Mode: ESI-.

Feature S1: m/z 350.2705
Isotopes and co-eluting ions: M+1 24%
>50% at m/z 88.0403 [C3H6NO2-].
15-50% at m/z 350.2704 [C21H36NO3- precursor].
<15% at m/z 109.8442; 134.8495; 163.8288; 217.2664; 301.9299.
Best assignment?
A weak lead: FA 18:2 amide of alanine, C21H37NO3, [M-H]-. Estimated probability 0.64. RT 3.9 min. Energy setting: 30.

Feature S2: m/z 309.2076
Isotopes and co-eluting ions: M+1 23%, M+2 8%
>50% at m/z 148.8348; 152.0842 [C9H12O2-•]; 209.1545 [C13H21O2- (loss of C5H8O2)]; 291.1965 [C18H27O3- (loss of H2O)].
15-50% at m/z 81.9482; 90.9739; 99.0086 [C4H3O3-]; 104.9537; 132.1547; 137.0970 [C9H13O- (loss of C9H16O3)]; 148.8166; 148.8225; 148.8280; 148.8389; 148.8407; 148.8463; 148.8522; 155.1076 [C9H15O2- (loss of C9H14O2)]; 171.1024 [C9H15O3- (loss of C9H14O)]; 183.1394 [C11H19O2- (loss of C7H10O2)]; 193.1240 [C12H17O2- (loss of C6H12O2)]; 208.1103 [C12H16O3-•]; 209.1181 [C12H17O3- (loss of C6H12O)]; 247.2067 [C17H27O- (loss of CH2O3)].
Identity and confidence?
The ion is C18H29O4-. Likely class: Fatty Acyls. Estimated probability 1.00. RT 3.9 min. Energy setting: 30.

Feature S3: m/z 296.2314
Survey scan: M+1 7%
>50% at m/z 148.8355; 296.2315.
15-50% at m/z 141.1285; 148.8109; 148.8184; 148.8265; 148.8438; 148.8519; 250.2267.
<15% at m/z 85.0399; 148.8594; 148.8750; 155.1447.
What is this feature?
The ion is C18H31O3-. What was isolated is the M+1 isotope of that ion. RT 4.0 min. Energy setting: 30.

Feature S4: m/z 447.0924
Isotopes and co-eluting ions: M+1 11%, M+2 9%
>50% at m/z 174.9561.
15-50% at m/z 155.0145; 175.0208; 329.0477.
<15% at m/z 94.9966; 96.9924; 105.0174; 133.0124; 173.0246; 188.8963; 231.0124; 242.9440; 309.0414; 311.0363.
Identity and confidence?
Likely inorganic or metal-containing ion. This scan alone may not settle the call. Estimated probability 0.78. RT 4.0 min. Energy setting: 30.

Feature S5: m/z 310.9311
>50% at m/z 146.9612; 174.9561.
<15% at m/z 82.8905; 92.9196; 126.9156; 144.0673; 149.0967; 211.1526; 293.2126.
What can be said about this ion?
Likely inorganic or metal-containing ion. Estimated probability 0.80. The spectrum may be mixed. RT 4.1 min. Energy setting: 30.

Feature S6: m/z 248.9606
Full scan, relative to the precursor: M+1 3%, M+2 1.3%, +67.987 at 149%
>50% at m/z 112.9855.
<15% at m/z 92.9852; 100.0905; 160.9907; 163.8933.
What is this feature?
Likely inorganic or metal-containing ion. Estimated probability 0.65. RT 4.1 min. Energy setting: 30.

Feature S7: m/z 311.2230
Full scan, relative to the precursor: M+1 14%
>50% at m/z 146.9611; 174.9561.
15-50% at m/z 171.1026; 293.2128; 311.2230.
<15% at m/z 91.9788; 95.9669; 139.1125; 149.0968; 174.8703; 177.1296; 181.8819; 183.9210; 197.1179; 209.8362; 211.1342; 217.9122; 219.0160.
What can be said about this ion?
Best ion formula, uncertain: C18H31O4-. Much of the strong signal is not assigned to this ion. RT 4.1 min. Energy setting: 30.

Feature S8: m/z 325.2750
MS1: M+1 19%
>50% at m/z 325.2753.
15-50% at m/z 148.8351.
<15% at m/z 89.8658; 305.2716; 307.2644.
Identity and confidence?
Ion C20H37O3-, likely [M-H]- of C20H38O3; structure open. RT 4.1 min. Energy setting: 30.

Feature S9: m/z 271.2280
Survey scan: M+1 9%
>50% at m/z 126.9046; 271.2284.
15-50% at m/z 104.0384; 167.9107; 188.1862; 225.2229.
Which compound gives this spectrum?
The ion is C16H31O3-. RT 4.3 min. Energy setting: 30.

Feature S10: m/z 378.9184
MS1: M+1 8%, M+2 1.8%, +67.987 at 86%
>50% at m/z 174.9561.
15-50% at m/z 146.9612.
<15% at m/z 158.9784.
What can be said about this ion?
Likely inorganic or metal-containing ion. This scan alone may not settle the call. Estimated probability 0.78. RT 4.3 min. Energy setting: 30.

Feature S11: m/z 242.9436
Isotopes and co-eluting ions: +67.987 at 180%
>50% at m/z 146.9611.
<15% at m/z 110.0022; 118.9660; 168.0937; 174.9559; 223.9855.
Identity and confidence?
Likely inorganic or metal-containing ion. This scan alone may not settle the call. Estimated probability 0.78. RT 4.4 min. Energy setting: 30.

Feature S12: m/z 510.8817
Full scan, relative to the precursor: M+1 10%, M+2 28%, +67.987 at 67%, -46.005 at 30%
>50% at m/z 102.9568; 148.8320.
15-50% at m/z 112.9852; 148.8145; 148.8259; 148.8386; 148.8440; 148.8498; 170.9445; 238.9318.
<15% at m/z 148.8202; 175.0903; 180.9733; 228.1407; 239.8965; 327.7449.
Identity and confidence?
Likely inorganic or metal-containing ion. Estimated probability 0.80. RT 4.4 min. Energy setting: 30.

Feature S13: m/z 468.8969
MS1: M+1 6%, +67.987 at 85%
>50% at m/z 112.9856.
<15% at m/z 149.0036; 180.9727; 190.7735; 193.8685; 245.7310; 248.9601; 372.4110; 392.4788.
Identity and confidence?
Reads as salt cluster ion (C7H3O10F6Na3K-). Estimated probability 0.67. RT 4.4 min. Energy setting: 30.

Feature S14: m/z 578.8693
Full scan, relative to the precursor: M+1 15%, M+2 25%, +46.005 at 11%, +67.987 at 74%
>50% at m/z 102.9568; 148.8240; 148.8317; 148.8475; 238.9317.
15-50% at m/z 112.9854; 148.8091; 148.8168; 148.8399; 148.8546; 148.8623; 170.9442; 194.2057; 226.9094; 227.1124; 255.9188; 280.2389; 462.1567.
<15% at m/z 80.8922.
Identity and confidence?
Likely inorganic or metal-containing ion. Estimated probability 0.80. RT 4.4 min. Energy setting: 30.

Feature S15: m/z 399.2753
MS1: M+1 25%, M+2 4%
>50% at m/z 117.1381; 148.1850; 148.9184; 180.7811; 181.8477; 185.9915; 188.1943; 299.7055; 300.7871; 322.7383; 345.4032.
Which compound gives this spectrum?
Best ion formula, uncertain: C22H39O6-. Much of the strong signal is not assigned to this ion. RT 4.5 min. Energy setting: 30.

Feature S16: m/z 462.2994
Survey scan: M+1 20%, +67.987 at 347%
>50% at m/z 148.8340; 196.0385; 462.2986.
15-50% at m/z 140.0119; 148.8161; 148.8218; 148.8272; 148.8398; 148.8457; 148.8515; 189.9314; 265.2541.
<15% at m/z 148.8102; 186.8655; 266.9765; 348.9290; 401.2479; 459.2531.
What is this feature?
Best ion formula, uncertain: C23H45NO6P-. This scan alone may not settle the call. Much of the strong signal is not assigned to this ion. RT 4.5 min. Energy setting: 30.

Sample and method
Organism: Helicoverpa armigera
MS platform: Thermo Fusion Tribrid Orbitrap
Preparation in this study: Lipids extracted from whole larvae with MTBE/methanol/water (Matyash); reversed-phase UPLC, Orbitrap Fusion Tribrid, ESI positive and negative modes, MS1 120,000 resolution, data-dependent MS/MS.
This injection: medium: artificial diet; time: mid response (12-24 h); method: negative mode; material: whole larvae; treatment: artificial diet with rCanPI-7 protease inhibitor
Project: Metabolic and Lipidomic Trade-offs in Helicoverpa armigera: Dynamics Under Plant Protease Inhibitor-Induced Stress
